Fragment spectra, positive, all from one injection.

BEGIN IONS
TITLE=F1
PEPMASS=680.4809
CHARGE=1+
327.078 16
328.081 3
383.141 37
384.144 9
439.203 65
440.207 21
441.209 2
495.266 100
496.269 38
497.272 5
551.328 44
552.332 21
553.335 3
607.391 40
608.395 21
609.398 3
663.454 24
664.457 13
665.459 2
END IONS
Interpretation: Likely Tris(2,4-di-tert-butylphenyl)phosphate, CC(C)(C)c1ccc(OP(=O)(Oc2ccc(C(C)(C)C)cc2C(C)(C)C)Oc2ccc(C(C)(C)C)cc2C(C)(C)C)c(C(C)(C)C)c1 (C42H63O4P, [M+NH4]+). Likely class: Organic phosphoric acids and derivatives. Retention time: 5.8 min.
Structure candidates for C42H63O4P [M+NH4]+, most likely first: 86% Tris(2,4-di-tert-butylphenyl)phosphate, CC(C)(C)c1ccc(OP(=O)(Oc2ccc(C(C)(C)C)cc2C(C)(C)C)Oc2ccc(C(C)(C)C)cc2C(C)(C)C)c(C(C)(C)C)c1 | 14% other
Peaks: 327.078 C18H16O4P+ | 383.141 C22H24O4P+ | 439.203 C26H32O4P+ | 495.266 C30H40O4P+ (C12H27N lost) | 551.328 C34H48O4P+ (C8H19N lost) | 607.391 C38H56O4P+ (C4H11N lost) | 663.454 C42H64O4P+ (NH3 lost)

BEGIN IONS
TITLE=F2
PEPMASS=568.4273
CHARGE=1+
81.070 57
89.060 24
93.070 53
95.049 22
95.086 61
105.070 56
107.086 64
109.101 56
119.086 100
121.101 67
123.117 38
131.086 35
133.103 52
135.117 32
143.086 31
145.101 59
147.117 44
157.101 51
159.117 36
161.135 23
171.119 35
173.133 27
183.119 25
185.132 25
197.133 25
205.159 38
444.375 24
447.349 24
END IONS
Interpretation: By mass alone: 173.133 C13H17+, 159.117 C12H15+, 157.101 C12H13+, 147.117 C11H15+, 145.101 C11H13+, 143.086 C11H11+, 135.117 C10H15+, 131.086 C10H11+, 123.117 C9H15+, 121.101 C9H13+, 119.086 C9H11+, 109.101 C8H13+, 107.086 C8H11+, 105.070 C8H9+, 95.086 C7H11+, 95.049 C6H7O+, 93.070 C7H9+, 89.060 C4H9O2+, 81.070 C6H9+. Retention time: 5.8 min.

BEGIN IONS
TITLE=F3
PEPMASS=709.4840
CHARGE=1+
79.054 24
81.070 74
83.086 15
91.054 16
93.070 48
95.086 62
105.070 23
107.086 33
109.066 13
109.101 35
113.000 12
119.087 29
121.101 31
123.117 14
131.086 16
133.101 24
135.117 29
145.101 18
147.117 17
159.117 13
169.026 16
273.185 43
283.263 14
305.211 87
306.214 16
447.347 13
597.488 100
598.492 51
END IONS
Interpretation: Likely formula C40H69O8P ([M+H]+, ion C40H70O8P+). A better scan would help confirm this. Retention time: 5.7 min.
Structure candidates for C40H69O8P [M+H]+, most likely first: 30% CCC=CCC=CCC=CCCCCCCCC(=O)OC(COC(=O)CCCCCCCC=CCC=CCCCCC)COP(=O)(O)OC | 70% other
Peaks: 79.054 C6H7+ | 81.070 C6H9+ | 83.086 C6H11+ | 91.054 C7H7+ | 93.070 C7H9+ | 95.086 C7H11+ | 105.070 C8H9+ | 107.086 C8H11+ | 109.101 C8H13+ | 113.000 CH6O4P+ | 121.101 C9H13+ | 123.117 C9H15+ | 131.086 C10H11+ | 133.101 C10H13+ | 135.117 C10H15+ | 145.101 C11H13+ | 147.117 C11H15+ | 159.117 C12H15+ | 169.026 C4H10O5P+ | 273.185 C18H25O2+ | 283.263 C18H35O2+ | 305.211 C19H29O3+ | 447.347 C28H47O4+ | 597.488 C39H65O4+ (CH5O4P lost)

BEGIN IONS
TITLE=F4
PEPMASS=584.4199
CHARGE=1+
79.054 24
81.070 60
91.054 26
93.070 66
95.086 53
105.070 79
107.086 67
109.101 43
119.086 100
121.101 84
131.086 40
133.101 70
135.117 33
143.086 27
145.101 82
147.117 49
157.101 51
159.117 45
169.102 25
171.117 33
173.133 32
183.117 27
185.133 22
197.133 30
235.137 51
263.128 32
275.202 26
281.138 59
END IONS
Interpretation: By mass alone: 173.133 C13H17+, 171.117 C13H15+, 169.102 C13H13+, 159.117 C12H15+, 157.101 C12H13+, 147.117 C11H15+, 145.101 C11H13+, 143.086 C11H11+, 135.117 C10H15+, 133.101 C10H13+, 131.086 C10H11+, 121.101 C9H13+, 119.086 C9H11+, 109.101 C8H13+, 107.086 C8H11+, 105.070 C8H9+, 95.086 C7H11+, 93.070 C7H9+, 91.054 C7H7+, 81.070 C6H9+, 79.054 C6H7+. Retention time: 5.7 min.

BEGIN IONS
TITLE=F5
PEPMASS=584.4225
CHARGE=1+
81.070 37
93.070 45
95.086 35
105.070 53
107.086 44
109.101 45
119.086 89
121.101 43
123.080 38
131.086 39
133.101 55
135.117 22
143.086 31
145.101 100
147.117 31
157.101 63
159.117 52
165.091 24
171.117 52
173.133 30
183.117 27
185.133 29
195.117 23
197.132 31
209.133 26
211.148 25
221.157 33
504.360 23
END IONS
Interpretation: By mass alone: 173.133 C13H17+, 171.117 C13H15+, 159.117 C12H15+, 157.101 C12H13+, 147.117 C11H15+, 145.101 C11H13+, 143.086 C11H11+, 135.117 C10H15+, 133.101 C10H13+, 131.086 C10H11+, 121.101 C9H13+, 119.086 C9H11+, 109.101 C8H13+, 107.086 C8H11+, 105.070 C8H9+, 95.086 C7H11+, 93.070 C7H9+, 81.070 C6H9+. Retention time: 5.8 min.

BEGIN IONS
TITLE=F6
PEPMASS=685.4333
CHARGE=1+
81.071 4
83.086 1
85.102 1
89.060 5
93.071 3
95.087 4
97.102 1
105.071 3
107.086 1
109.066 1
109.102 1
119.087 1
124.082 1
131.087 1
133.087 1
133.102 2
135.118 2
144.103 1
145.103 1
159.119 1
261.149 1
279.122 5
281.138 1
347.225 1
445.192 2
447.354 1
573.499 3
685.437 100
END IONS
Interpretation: Ion formula probably C42H63NaO4P+. This ion alone may not settle the call. Retention time: 5.8 min.

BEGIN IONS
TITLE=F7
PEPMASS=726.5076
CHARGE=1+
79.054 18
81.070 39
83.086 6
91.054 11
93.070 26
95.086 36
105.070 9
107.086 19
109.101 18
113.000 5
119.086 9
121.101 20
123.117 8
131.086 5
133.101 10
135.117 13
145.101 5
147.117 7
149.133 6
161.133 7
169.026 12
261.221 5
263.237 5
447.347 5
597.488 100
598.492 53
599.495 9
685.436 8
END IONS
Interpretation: Tentatively CCC=CCC=CCC=CCCCCCCCC(=O)OC(COC(=O)CCCCCCCC=CCC=CCCCCC)COP(=O)(O)OC or a related isomer (C40H69O8P, [M+NH4]+). Likely class: Glycerophospholipids. Retention time: 5.8 min.
Structure candidates for C40H69O8P [M+NH4]+, most likely first: 65% CCC=CCC=CCC=CCCCCCCCC(=O)OC(COC(=O)CCCCCCCC=CCC=CCCCCC)COP(=O)(O)OC | 4% CCC=CCC=CCC=CCCCCCCCCCC(=O)OC(COC(=O)CCCCCCCC=CCC=CCCC)COP(=O)(O)OC | 31% other
Peaks: 79.054 C6H7+ | 81.070 C6H9+ | 83.086 C6H11+ | 91.054 C7H7+ | 93.070 C7H9+ | 95.086 C7H11+ | 105.070 C8H9+ | 107.086 C8H11+ | 109.101 C8H13+ | 113.000 CH6O4P+ | 119.086 C9H11+ | 121.101 C9H13+ | 123.117 C9H15+ | 131.086 C10H11+ | 133.101 C10H13+ | 135.117 C10H15+ | 145.101 C11H13+ | 147.117 C11H15+ | 149.133 C11H17+ | 161.133 C12H17+ | 169.026 C4H10O5P+ | 261.221 C18H29O+ | 263.237 C18H31O+ | 447.347 C28H47O4+

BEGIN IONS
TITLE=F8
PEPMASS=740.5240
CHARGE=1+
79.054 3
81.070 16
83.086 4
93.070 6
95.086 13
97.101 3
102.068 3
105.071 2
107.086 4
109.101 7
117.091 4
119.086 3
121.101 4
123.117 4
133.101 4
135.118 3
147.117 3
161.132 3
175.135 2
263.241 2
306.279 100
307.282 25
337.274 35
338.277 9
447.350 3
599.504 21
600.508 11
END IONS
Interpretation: Likely formula C41H74NO8P ([M+H]+, ion C41H75NO8P+). Retention time: 5.8 min.
Structure candidates for C41H74NO8P [M+H]+, most likely first: 30% LNAPE 18:2/N-18:2, CCCCCC=CCC=CCCCCCCCC(=O)NCCOP(=O)(O)OCC(O)COC(=O)CCCCCCCC=CCC=CCCCCC | 70% other
Peaks: 81.070 C6H9+ | 93.070 C7H9+ | 95.086 C7H11+ | 109.101 C8H13+ | 121.101 C9H13+ | 306.279 C20H36NO+ | 337.274 C21H37O3+ | 599.504 C39H67O4+ (C2H8NO4P lost) | 600.508 C35H71NO4P+ (C6H4O4 lost)

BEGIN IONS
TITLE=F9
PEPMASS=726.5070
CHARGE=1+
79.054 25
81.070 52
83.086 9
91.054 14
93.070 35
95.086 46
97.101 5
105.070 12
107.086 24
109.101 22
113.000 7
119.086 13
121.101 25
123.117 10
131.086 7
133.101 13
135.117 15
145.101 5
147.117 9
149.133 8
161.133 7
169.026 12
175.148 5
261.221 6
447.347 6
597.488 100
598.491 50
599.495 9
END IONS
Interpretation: Tentatively CCC=CCC=CCC=CCCCCCCCC(=O)OC(COC(=O)CCCCCCCC=CCC=CCCCCC)COP(=O)(O)OC or a related isomer (C40H69O8P, [M+NH4]+). Likely class: Glycerophospholipids. Retention time: 5.7 min.
Structure candidates for C40H69O8P [M+NH4]+, most likely first: 65% CCC=CCC=CCC=CCCCCCCCC(=O)OC(COC(=O)CCCCCCCC=CCC=CCCCCC)COP(=O)(O)OC | 4% CCC=CCC=CCC=CCCCCCCCCCC(=O)OC(COC(=O)CCCCCCCC=CCC=CCCC)COP(=O)(O)OC | 31% other
Peaks: 79.054 C6H7+ | 81.070 C6H9+ | 83.086 C6H11+ | 91.054 C7H7+ | 93.070 C7H9+ | 95.086 C7H11+ | 97.101 C7H13+ | 105.070 C8H9+ | 107.086 C8H11+ | 109.101 C8H13+ | 113.000 CH6O4P+ | 119.086 C9H11+ | 121.101 C9H13+ | 123.117 C9H15+ | 131.086 C10H11+ | 133.101 C10H13+ | 135.117 C10H15+ | 145.101 C11H13+ | 147.117 C11H15+ | 149.133 C11H17+ | 161.133 C12H17+ | 169.026 C4H10O5P+ | 175.148 C13H19+ | 261.221 C18H29O+ | 447.347 C28H47O4+

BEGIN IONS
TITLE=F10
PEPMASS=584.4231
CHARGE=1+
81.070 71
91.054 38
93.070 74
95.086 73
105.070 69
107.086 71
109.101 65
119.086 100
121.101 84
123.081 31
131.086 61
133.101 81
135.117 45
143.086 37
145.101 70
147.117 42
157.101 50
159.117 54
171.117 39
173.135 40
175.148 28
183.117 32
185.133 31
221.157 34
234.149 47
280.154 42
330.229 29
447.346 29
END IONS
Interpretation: By mass alone: 171.117 C13H15+, 159.117 C12H15+, 157.101 C12H13+, 147.117 C11H15+, 145.101 C11H13+, 143.086 C11H11+, 135.117 C10H15+, 133.101 C10H13+, 131.086 C10H11+, 121.101 C9H13+, 119.086 C9H11+, 109.101 C8H13+, 107.086 C8H11+, 105.070 C8H9+, 95.086 C7H11+, 93.070 C7H9+, 91.054 C7H7+, 81.070 C6H9+. Retention time: 5.6 min.

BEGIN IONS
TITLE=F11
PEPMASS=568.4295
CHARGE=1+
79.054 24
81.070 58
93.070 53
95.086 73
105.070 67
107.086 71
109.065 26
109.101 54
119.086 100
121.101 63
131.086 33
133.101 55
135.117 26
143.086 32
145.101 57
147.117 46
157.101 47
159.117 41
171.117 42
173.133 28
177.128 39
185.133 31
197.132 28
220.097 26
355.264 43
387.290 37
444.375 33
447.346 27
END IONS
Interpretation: By mass alone: 173.133 C13H17+, 171.117 C13H15+, 159.117 C12H15+, 157.101 C12H13+, 147.117 C11H15+, 145.101 C11H13+, 143.086 C11H11+, 135.117 C10H15+, 133.101 C10H13+, 131.086 C10H11+, 121.101 C9H13+, 119.086 C9H11+, 109.101 C8H13+, 107.086 C8H11+, 105.070 C8H9+, 95.086 C7H11+, 93.070 C7H9+, 81.070 C6H9+, 79.054 C6H7+. Retention time: 5.6 min.

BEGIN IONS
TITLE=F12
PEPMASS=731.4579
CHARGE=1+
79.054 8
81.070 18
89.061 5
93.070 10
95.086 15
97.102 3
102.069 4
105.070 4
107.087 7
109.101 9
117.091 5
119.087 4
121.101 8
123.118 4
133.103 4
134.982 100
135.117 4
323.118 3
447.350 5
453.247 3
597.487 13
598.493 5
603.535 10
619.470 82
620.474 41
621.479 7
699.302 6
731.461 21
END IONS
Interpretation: By mass alone: 121.101 C9H13+, 109.101 C8H13+, 95.086 C7H11+, 93.070 C7H9+, 81.070 C6H9+, 79.054 C6H7+. Retention time: 5.7 min.

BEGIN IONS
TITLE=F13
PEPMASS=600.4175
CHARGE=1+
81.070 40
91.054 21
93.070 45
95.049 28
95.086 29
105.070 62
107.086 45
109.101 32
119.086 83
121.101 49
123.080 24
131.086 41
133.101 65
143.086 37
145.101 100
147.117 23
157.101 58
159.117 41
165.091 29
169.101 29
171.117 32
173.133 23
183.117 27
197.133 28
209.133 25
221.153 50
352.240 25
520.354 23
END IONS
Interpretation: Ranked ion formulas (unconfirmed): C36H59NO4P+, score 0.17. By mass alone: 173.133 C13H17+, 171.117 C13H15+, 169.101 C13H13+, 159.117 C12H15+, 157.101 C12H13+, 147.117 C11H15+, 145.101 C11H13+, 143.086 C11H11+, 133.101 C10H13+, 131.086 C10H11+, 121.101 C9H13+, 119.086 C9H11+, 109.101 C8H13+, 107.086 C8H11+, 105.070 C8H9+, 95.086 C7H11+, 93.070 C7H9+, 91.054 C7H7+, 81.070 C6H9+. Retention time: 5.8 min.

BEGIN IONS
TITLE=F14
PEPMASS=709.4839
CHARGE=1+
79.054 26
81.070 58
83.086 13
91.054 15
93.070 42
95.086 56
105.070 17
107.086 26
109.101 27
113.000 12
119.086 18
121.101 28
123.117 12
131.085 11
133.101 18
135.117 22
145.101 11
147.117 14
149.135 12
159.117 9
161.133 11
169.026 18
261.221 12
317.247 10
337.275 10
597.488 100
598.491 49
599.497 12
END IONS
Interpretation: Tentatively CCC=CCC=CCC=CCCCCCCCC(=O)OC(COC(=O)CCCCCCCC=CCC=CCCCCC)COP(=O)(O)OC or a related isomer (C40H69O8P, [M+H]+). Retention time: 5.6 min.
Structure candidates for C40H69O8P [M+H]+, most likely first: 55% CCC=CCC=CCC=CCCCCCCCC(=O)OC(COC(=O)CCCCCCCC=CCC=CCCCCC)COP(=O)(O)OC | 45% other
Peaks: 79.054 C6H7+ | 81.070 C6H9+ | 83.086 C6H11+ | 91.054 C7H7+ | 93.070 C7H9+ | 95.086 C7H11+ | 105.070 C8H9+ | 107.086 C8H11+ | 109.101 C8H13+ | 113.000 CH6O4P+ | 119.086 C9H11+ | 121.101 C9H13+ | 123.117 C9H15+ | 131.085 C10H11+ | 133.101 C10H13+ | 135.117 C10H15+ | 145.101 C11H13+ | 147.117 C11H15+ | 159.117 C12H15+ | 161.133 C12H17+ | 169.026 C4H10O5P+ | 261.221 C18H29O+ | 317.247 C21H33O2+ | 337.275 C21H37O3+ | 597.488 C39H65O4+ (CH5O4P lost)

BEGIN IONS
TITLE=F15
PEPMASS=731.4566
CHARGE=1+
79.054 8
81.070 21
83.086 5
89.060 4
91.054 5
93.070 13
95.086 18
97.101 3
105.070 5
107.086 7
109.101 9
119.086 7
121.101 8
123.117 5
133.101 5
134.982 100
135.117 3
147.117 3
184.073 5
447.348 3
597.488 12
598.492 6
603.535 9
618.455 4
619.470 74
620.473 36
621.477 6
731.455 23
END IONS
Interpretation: By mass alone: 121.101 C9H13+, 119.086 C9H11+, 109.101 C8H13+, 107.086 C8H11+, 105.070 C8H9+, 95.086 C7H11+, 93.070 C7H9+, 81.070 C6H9+, 79.054 C6H7+. Retention time: 5.6 min.

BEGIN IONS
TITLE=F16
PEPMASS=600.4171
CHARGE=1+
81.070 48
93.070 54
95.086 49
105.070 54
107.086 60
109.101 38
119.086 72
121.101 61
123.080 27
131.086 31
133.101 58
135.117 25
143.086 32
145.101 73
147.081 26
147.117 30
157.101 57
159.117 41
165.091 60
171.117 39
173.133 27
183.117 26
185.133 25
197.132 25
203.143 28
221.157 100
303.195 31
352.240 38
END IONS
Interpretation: By mass alone: 173.133 C13H17+, 171.117 C13H15+, 159.117 C12H15+, 157.101 C12H13+, 147.117 C11H15+, 145.101 C11H13+, 143.086 C11H11+, 135.117 C10H15+, 133.101 C10H13+, 131.086 C10H11+, 121.101 C9H13+, 119.086 C9H11+, 109.101 C8H13+, 107.086 C8H11+, 105.070 C8H9+, 95.086 C7H11+, 93.070 C7H9+, 81.070 C6H9+. Retention time: 5.7 min.

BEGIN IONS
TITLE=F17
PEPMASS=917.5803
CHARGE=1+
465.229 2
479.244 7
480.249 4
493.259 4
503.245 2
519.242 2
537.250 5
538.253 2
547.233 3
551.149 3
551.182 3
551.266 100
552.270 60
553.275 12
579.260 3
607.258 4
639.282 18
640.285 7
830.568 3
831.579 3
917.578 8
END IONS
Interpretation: Ion formula probably C56H77N4O7+. Retention time: 5.7 min.
Structure candidates for C56H76N4O7 [M+H]+, most likely first: 17% C=Cc1c(C)c2cc3nc(c4c5nc(cc6[nH]c(cc1[nH]2)c(C)c6CC)C(C)=C5C(=O)OC4(OC)C(=O)OC)C(CCC(=O)OCC=C(C)CCCC(C)CCCC(C)CCCC(C)C)C3C | 6% C=Cc1c2[nH]c(c1C)C=C1N=C(C(=C(O)C(=O)OC)C3=NC(=CC4=NC(=C2)C(C)=C4CC)C(C)=C3C(=O)OC)C(CCC(=O)OCC=C(C)CCCC(C)CCCC(C)CCCC(C)C)C1C | 77% other
Peaks: 537.250 C32H33N4O4+ | 551.266 C33H35N4O4+ | 552.270 C30H38N3O7+ | 639.282 C36H39N4O7+ | 917.578 precursor

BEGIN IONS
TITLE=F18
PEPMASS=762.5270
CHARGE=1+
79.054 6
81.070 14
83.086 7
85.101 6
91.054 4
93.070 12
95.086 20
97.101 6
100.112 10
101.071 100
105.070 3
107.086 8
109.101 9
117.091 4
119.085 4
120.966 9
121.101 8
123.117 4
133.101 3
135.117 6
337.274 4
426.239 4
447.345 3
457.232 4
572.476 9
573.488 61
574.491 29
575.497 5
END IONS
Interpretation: Ion formula probably C38H78NNaO10P+. This ion alone may not settle the call. Retention time: 5.9 min.
Peaks: 79.054 C6H7+ | 81.070 C6H9+ | 83.086 C6H11+ | 85.101 C6H13+ | 91.054 C7H7+ | 93.070 C7H9+ | 95.086 C7H11+ | 97.101 C7H13+ | 100.112 C6H14N+ | 107.086 C8H11+ | 109.101 C8H13+ | 117.091 C6H13O2+ | 121.101 C9H13+ | 123.117 C9H15+ | 135.117 C10H15+ | 572.476 C31H68NNaO4P+ (C7H10O6 lost)

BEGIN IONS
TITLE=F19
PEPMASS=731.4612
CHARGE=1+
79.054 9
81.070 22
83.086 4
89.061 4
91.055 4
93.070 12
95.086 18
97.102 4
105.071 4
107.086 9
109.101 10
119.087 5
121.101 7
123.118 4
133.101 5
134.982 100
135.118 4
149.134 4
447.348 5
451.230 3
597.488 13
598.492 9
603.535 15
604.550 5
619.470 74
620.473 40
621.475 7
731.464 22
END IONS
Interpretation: By mass alone: 133.101 C10H13+, 121.101 C9H13+, 109.101 C8H13+, 107.086 C8H11+, 95.086 C7H11+, 93.070 C7H9+, 81.070 C6H9+, 79.054 C6H7+. Retention time: 5.8 min.

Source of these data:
Organism: Zea mays with Bacillus subtilis
Instrument: Q-Exactive
Preparation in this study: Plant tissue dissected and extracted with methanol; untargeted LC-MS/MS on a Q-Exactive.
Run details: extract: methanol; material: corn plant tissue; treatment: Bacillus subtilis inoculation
Data set: Corn-Bacillus Interaction V
Tags: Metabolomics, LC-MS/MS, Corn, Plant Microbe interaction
